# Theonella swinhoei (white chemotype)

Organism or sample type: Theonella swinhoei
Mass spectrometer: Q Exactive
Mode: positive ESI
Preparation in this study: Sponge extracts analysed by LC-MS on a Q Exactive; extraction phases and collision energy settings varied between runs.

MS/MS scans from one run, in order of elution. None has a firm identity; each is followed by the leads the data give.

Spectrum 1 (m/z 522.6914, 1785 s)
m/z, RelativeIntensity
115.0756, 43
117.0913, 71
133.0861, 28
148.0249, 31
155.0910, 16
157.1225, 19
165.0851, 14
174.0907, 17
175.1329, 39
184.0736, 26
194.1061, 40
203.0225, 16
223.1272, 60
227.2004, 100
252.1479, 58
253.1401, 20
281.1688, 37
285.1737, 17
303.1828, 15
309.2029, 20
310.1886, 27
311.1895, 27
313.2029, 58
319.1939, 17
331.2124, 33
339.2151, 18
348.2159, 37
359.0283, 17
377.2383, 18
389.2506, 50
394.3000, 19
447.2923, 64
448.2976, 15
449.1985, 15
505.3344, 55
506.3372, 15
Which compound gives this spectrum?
Low-mass fragments fit 117.0913 C6H13O2+, 115.0756 C6H11O2+. No confident formula. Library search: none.

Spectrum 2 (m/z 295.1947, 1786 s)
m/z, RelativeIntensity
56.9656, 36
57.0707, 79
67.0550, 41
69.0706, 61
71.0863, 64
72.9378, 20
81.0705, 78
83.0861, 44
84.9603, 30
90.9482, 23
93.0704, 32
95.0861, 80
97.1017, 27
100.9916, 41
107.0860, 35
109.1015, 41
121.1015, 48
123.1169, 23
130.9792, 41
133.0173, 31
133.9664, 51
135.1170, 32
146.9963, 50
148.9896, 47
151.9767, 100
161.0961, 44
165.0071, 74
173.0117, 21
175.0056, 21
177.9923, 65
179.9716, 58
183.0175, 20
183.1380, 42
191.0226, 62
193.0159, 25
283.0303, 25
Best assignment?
Low-mass fragments fit 135.1170 C10H15+, 123.1169 C9H15+, 121.1015 C9H13+, 109.1015 C8H13+, 107.0860 C8H11+, 97.1017 C7H13+, 95.0861 C7H11+, 93.0704 C7H9+, 83.0861 C6H11+, 81.0705 C6H9+, 71.0863 C5H11+, 69.0706 C5H9+, 67.0550 C5H7+, 57.0707 C4H9+. No confident formula. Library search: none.

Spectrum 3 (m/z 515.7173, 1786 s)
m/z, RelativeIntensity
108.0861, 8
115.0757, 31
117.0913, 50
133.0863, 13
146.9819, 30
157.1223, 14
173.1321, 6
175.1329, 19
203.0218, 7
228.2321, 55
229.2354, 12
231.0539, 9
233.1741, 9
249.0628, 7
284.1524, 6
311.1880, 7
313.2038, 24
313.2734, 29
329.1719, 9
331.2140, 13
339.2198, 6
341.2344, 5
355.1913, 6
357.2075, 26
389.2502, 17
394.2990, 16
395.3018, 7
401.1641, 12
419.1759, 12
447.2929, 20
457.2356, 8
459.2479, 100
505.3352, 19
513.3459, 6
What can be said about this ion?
Low-mass fragments fit 133.0863 C6H13O3+, 117.0913 C6H13O2+, 115.0757 C6H11O2+. No confident formula. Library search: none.

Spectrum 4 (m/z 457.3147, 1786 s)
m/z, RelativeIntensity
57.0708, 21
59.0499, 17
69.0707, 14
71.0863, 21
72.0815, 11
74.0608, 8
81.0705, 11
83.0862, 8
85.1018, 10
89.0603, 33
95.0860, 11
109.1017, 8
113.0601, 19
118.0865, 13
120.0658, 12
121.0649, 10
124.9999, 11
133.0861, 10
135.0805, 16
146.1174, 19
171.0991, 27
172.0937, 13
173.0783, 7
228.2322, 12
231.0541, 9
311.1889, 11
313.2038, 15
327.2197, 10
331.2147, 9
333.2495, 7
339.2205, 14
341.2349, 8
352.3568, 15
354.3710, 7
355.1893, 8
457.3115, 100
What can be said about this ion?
Low-mass fragments fit 133.0861 C6H13O3+, 120.0658 C4H10NO3+, 118.0865 C5H12NO2+, 113.0601 C6H9O2+, 109.1017 C8H13+, 95.0860 C7H11+, 89.0603 C4H9O2+, 85.1018 C6H13+, 83.0862 C6H11+, 81.0705 C6H9+, 74.0608 C3H8NO+, 72.0815 C4H10N+, 71.0863 C5H11+, 69.0707 C5H9+, 59.0499 C3H7O+. No confident formula. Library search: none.

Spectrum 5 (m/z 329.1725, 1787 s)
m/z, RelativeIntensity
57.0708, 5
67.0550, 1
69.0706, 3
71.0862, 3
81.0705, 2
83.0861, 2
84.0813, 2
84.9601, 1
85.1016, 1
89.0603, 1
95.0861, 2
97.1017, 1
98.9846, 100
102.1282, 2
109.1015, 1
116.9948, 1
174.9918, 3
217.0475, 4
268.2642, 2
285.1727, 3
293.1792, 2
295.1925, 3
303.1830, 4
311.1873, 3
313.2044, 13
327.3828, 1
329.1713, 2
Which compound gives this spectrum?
No confident formula. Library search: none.

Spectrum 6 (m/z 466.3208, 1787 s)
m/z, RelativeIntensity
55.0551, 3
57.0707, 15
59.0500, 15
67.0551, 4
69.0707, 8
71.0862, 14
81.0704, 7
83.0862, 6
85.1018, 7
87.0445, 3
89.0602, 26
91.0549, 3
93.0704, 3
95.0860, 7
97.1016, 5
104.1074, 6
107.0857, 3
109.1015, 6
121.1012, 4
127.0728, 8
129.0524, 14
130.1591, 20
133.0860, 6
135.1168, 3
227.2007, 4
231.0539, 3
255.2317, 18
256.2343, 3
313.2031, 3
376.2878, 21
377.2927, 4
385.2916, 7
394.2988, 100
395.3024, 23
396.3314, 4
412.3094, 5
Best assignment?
Low-mass fragments fit 130.1591 C8H20N+, 109.1015 C8H13+, 104.1074 C5H14NO+, 95.0860 C7H11+, 89.0602 C4H9O2+, 85.1018 C6H13+, 83.0862 C6H11+, 81.0704 C6H9+, 71.0862 C5H11+, 69.0707 C5H9+, 59.0500 C3H7O+, 57.0707 C4H9+. No confident formula. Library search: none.

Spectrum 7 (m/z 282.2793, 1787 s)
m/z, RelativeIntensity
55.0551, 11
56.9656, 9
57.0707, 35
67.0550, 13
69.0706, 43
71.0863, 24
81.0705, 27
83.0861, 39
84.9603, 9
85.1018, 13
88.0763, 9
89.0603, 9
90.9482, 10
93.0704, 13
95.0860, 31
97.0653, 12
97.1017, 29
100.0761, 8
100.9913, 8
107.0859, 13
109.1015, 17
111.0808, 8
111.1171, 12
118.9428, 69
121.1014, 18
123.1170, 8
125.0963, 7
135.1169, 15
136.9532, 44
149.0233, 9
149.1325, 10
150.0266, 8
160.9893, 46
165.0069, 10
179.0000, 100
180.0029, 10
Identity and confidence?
Low-mass fragments fit 125.0963 C8H13O+, 123.1170 C9H15+, 111.1171 C8H15+, 111.0808 C7H11O+, 109.1015 C8H13+, 100.0761 C5H10NO+, 97.1017 C7H13+, 97.0653 C6H9O+, 95.0860 C7H11+, 88.0763 C4H10NO+, 85.1018 C6H13+, 83.0861 C6H11+, 81.0705 C6H9+, 71.0863 C5H11+, 69.0706 C5H9+, 67.0550 C5H7+, 57.0707 C4H9+, 55.0551 C4H7+. No confident formula. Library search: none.

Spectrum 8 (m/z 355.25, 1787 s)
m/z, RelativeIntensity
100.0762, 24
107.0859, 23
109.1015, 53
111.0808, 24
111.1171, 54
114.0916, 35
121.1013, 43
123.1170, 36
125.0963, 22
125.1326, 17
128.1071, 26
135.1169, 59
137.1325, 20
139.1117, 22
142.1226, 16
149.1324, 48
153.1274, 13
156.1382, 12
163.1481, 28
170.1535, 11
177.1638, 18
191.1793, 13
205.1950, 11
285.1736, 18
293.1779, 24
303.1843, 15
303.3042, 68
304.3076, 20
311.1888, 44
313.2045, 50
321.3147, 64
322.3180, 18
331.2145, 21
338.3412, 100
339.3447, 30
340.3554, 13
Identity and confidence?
Low-mass fragments fit 137.1325 C10H17+, 135.1169 C10H15+, 128.1071 C7H14NO+, 125.1326 C9H17+, 125.0963 C8H13O+, 123.1170 C9H15+, 121.1013 C9H13+, 114.0916 C6H12NO+, 111.1171 C8H15+, 111.0808 C7H11O+, 109.1015 C8H13+, 107.0859 C8H11+, 100.0762 C5H10NO+. No confident formula. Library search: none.
